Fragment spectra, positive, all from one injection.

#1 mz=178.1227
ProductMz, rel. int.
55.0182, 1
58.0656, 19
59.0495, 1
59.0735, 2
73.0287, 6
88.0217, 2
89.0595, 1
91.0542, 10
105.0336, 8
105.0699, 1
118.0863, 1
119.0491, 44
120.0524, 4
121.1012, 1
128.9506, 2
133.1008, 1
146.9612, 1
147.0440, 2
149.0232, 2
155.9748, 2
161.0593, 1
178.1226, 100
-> Likely formula C11H16NO ([M]+, ion C11H16NO+). Retention 2.9 min.
Possible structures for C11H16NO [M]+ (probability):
trimethyl(phenacyl)azanium, C[N+](C)(C)CC(=O)c1ccccc1: 52%
other: 48%
Peak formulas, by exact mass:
58.0656 = C3H8N+
91.0542 = C7H7+ (C4H9NO lost)
105.0336 = C7H5O+ (C4H11N lost)
119.0491 = C8H7O+ (C3H9N lost)
178.1226 = C11H16NO+ precursor

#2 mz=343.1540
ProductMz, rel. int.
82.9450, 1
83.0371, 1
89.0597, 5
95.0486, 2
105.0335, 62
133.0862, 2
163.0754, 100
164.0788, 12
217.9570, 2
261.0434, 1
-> Tentatively Di(propylene glycol) dibenzoate, CC(COCC(C)OC(=O)c1ccccc1)OC(=O)c1ccccc1 (C20H22O5, [M+H]+). Class: Benzene and substituted derivatives. Retention 2.8 min.
Possible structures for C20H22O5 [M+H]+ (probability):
Di(propylene glycol) dibenzoate, CC(COCC(C)OC(=O)c1ccccc1)OC(=O)c1ccccc1: 61%
2-(2-benzoyloxypropoxy)propyl benzoate, CC(COC(=O)c1ccccc1)OCC(C)OC(=O)c1ccccc1: 11%
3-(3-benzoyloxypropoxy)propyl benzoate, O=C(OCCCOCCCOC(=O)c1ccccc1)c1ccccc1: 10%
2-(1-benzoyloxypropan-2-yloxy)propyl benzoate, CC(COC(=O)c1ccccc1)OC(C)COC(=O)c1ccccc1: 9%
other: 9%
Peak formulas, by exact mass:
105.0335 = C7H5O+
163.0754 = C10H11O2+

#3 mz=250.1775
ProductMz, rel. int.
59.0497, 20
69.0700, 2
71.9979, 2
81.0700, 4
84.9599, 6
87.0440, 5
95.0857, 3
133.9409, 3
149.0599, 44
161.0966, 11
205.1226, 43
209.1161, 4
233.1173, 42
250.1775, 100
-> The ion is C13H25NNaO2+. This ion alone may not settle the call. Much of the strong signal is not assigned to this ion. Retention 3.1 min.

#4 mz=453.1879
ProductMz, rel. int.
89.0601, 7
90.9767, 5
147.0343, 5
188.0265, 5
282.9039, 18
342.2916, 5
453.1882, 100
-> Best ion formula, uncertain: C21H34KO8+. This ion alone may not settle the call. Retention 3.0 min.

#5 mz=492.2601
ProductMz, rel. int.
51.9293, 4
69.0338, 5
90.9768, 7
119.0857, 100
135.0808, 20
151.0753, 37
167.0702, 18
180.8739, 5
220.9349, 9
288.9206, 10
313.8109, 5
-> Candidate ion formulas, none certain: C26H38NO8+ (score 0.32, explains 64%). By mass alone: 119.0857 C9H11+. Retention 3.2 min.

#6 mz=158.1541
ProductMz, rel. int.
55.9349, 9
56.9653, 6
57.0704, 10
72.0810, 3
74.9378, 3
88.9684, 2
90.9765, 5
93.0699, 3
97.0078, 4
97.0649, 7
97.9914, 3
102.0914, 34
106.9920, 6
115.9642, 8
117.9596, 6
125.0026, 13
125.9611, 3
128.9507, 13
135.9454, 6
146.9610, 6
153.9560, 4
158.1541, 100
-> Likely formula C9H19NO ([M+H]+, ion C9H20NO+). Retention 3.2 min.

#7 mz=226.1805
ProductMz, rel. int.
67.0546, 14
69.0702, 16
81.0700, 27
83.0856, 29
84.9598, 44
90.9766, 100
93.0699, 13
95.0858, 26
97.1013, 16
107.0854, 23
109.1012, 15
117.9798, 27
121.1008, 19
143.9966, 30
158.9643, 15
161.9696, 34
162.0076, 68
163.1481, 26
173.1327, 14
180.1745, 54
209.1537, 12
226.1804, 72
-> Best ion formula, uncertain: C13H24NO2+. A better scan would help confirm this. Retention 2.9 min.

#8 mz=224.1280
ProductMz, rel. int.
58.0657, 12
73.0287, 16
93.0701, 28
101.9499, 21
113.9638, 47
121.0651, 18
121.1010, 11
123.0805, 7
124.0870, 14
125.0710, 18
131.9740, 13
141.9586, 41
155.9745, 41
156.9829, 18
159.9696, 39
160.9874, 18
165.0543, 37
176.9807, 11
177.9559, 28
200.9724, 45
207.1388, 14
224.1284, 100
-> The ion is C12H18NO3+. A better scan would help confirm this. Much of the strong signal is not assigned to this ion. Retention 2.9 min.

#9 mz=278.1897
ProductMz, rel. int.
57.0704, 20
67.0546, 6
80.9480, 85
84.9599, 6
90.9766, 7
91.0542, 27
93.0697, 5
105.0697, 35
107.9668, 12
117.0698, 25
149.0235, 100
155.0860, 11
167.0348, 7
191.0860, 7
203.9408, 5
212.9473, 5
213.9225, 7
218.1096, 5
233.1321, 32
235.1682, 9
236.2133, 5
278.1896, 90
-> The ion is C20H24N+. Retention 2.9 min.

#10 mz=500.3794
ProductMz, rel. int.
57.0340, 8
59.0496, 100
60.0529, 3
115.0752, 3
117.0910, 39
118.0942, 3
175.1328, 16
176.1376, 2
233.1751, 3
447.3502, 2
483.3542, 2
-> [M+NH4]+ of C24H50O9, probably PPG (8), CC(O)COC(C)COC(C)COC(C)COC(C)COC(C)COC(C)COC(C)CO. Retention 3.1 min.
Possible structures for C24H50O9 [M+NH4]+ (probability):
PPG (8), CC(O)COC(C)COC(C)COC(C)COC(C)COC(C)COC(C)COC(C)CO: 72%
CC(O)COC(C)COC(C)COC(C)COCC(C)OCC(C)OCC(C)OCC(C)O: 6%
other: 22%
Peak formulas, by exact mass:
57.0340 = C3H5O+
59.0496 = C3H7O+
117.0910 = C6H13O2+
175.1328 = C9H19O3+

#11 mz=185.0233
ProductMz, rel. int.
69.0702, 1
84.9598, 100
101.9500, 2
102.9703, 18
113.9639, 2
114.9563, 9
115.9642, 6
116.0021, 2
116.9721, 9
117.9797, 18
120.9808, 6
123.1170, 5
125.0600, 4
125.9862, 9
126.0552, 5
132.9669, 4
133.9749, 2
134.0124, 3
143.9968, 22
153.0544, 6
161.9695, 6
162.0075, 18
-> Likely inorganic or metal-containing ion. Retention 3.0 min.

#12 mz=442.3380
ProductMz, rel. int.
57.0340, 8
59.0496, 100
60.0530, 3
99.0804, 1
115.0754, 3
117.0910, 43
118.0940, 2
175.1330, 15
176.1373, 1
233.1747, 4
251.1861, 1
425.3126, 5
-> [M+NH4]+ of C21H44O8, probably PPG (7), CC(O)COC(C)COC(C)COC(C)COC(C)COC(C)COC(C)CO. Retention 2.9 min.
Possible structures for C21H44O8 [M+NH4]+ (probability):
PPG (7), CC(O)COC(C)COC(C)COC(C)COC(C)COC(C)COC(C)CO: 86%
CC(O)COCC(C)OCC(C)OCC(C)OCC(C)OCC(C)OCC(C)O: 3%
other: 11%
Peak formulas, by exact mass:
57.0340 = C3H5O+
59.0496 = C3H7O+
117.0910 = C6H13O2+
175.1330 = C9H19O3+
233.1747 = C12H25O4+
425.3126 = C21H45O8+ (NH3 lost)

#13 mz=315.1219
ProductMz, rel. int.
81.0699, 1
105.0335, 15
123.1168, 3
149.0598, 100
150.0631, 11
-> [M+H]+ of C18H18O5, probably Diethylene glycol dibenzoate, O=C(OCCOCCOC(=O)c1ccccc1)c1ccccc1. Retention 3.0 min.
Possible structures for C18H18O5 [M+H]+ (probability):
Diethylene glycol dibenzoate, O=C(OCCOCCOC(=O)c1ccccc1)c1ccccc1: 84%
other: 16%
Peak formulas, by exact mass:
105.0335 = C7H5O+ benzoyl
149.0598 = C9H9O2+ (piece *CCOC(=O)c1ccccc1)

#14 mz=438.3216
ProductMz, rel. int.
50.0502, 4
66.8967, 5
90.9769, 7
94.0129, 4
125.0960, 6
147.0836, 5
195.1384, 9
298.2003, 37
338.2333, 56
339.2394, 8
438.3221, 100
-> Candidate ion formulas, none certain: C25H44NO5+ (score 0.82, explains 72%). Under C25H44NO5+: assigned ions: 338.2333 C19H32NO4+, 298.2003 C16H28NO4+, 195.1384 C12H19O2+, 125.0960 C8H13O+, 94.0129 CH4NO4+. Retention 2.9 min.

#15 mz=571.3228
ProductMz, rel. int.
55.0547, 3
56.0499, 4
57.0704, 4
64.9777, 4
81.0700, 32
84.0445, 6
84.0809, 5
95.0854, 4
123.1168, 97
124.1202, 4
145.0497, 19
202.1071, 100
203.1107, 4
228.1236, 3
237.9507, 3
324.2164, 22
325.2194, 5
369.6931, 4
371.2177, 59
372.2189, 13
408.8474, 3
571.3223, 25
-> By mass alone: 123.1168 C9H15+, 84.0809 C5H10N+, 84.0445 C4H6NO+, 81.0700 C6H9+. Retention 3.0 min.

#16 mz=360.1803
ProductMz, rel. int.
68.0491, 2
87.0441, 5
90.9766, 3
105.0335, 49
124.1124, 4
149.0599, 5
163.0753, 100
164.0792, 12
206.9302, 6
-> Tentatively Di(propylene glycol) dibenzoate, CC(COCC(C)OC(=O)c1ccccc1)OC(=O)c1ccccc1 (C20H22O5, [M+NH4]+). Class: Benzene and substituted derivatives. Retention 3.2 min.
Possible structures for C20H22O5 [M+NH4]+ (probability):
Di(propylene glycol) dibenzoate, CC(COCC(C)OC(=O)c1ccccc1)OC(=O)c1ccccc1: 62%
2-(2-benzoyloxypropoxy)propyl benzoate, CC(COC(=O)c1ccccc1)OCC(C)OC(=O)c1ccccc1: 14%
2-(1-benzoyloxypropan-2-yloxy)propyl benzoate, CC(COC(=O)c1ccccc1)OC(C)COC(=O)c1ccccc1: 6%
3-(3-benzoyloxypropoxy)propyl benzoate, O=C(OCCCOCCCOC(=O)c1ccccc1)c1ccccc1: 4%
other: 14%
Peak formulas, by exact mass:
87.0441 = C4H7O2+
105.0335 = C7H5O+
149.0599 = C9H9O2+
163.0753 = C10H11O2+

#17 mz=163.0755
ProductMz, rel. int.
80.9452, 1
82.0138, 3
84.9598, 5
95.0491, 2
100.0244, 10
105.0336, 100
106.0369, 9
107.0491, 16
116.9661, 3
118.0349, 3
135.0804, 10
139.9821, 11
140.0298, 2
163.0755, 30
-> The ion is C10H11O2+. A better scan would help confirm this. Retention 3.0 min.
Possible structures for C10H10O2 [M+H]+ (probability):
Allyl benzoate, C=CCOC(=O)c1ccccc1: 43%
Benzoylacetone, CC(=O)CC(=O)c1ccccc1: 16%
other: 41%
Peak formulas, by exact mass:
105.0336 = C7H5O+ (C3H6O lost)
107.0491 = C7H7O+ (C3H4O lost)
135.0804 = C9H11O+ (CO lost)
163.0755 = C10H11O2+ precursor

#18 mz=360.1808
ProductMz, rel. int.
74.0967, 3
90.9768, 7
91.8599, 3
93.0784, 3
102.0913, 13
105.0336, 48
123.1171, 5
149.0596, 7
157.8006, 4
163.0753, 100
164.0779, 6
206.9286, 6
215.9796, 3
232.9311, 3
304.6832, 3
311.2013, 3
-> Tentatively Di(propylene glycol) dibenzoate, CC(COCC(C)OC(=O)c1ccccc1)OC(=O)c1ccccc1 (C20H22O5, [M+NH4]+). Retention 2.8 min.
Possible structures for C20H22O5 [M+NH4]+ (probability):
Di(propylene glycol) dibenzoate, CC(COCC(C)OC(=O)c1ccccc1)OC(=O)c1ccccc1: 61%
2-(2-benzoyloxypropoxy)propyl benzoate, CC(COC(=O)c1ccccc1)OCC(C)OC(=O)c1ccccc1: 14%
2-(1-benzoyloxypropan-2-yloxy)propyl benzoate, CC(COC(=O)c1ccccc1)OC(C)COC(=O)c1ccccc1: 6%
3-(3-benzoyloxypropoxy)propyl benzoate, O=C(OCCCOCCCOC(=O)c1ccccc1)c1ccccc1: 4%
other: 15%
Peak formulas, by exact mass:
105.0336 = C7H5O+
123.1171 = C9H15+
149.0596 = C9H9O2+
163.0753 = C10H11O2+

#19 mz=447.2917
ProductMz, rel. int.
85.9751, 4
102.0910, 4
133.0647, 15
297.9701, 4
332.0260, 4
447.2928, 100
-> The ion is C21H44NaO8+. This ion alone may not settle the call. Retention 2.9 min.

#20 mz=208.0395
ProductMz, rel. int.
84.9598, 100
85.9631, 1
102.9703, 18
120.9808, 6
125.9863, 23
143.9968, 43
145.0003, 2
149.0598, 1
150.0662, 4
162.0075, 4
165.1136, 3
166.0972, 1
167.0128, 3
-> Likely calcium adduct ion: CaC7H10N3O2+. Retention 3.0 min.

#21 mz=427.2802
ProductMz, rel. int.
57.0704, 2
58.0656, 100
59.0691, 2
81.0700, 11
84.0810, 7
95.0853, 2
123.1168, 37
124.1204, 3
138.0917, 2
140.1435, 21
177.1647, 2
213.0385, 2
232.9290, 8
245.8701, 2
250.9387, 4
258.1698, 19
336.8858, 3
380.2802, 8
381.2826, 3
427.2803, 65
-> Likely formula C22H38N2O6 ([M+H]+, ion C22H39N2O6+). Retention 3.0 min.
Peak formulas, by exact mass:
58.0656 = C3H8N+
81.0700 = C6H9+
84.0810 = C5H10N+
123.1168 = C9H15+
140.1435 = C9H18N+
258.1698 = C13H24NO4+
427.2803 = C22H39N2O6+ precursor

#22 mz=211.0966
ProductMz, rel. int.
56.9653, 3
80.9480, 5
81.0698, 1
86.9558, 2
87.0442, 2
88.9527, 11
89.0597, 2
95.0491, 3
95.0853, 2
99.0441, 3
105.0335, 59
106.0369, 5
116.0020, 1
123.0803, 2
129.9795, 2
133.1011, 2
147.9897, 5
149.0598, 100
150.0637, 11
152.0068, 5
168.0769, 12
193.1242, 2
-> Tentatively 2-(2-Hydroxyethoxy)ethyl benzoate, O=C(OCCOCCO)c1ccccc1 (C11H14O4, [M+H]+). Class: Benzene and substituted derivatives. Retention 2.8 min.
Possible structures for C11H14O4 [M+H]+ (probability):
2-(2-Hydroxyethoxy)ethyl benzoate, O=C(OCCOCCO)c1ccccc1: 57%
other: 43%
Peak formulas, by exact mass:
105.0335 = C7H5O+
149.0598 = C9H9O2+ (C2H6O2 lost)

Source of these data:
Mass spectrometer: Q Exactive
Method: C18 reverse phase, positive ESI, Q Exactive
Run type: blank
Accession: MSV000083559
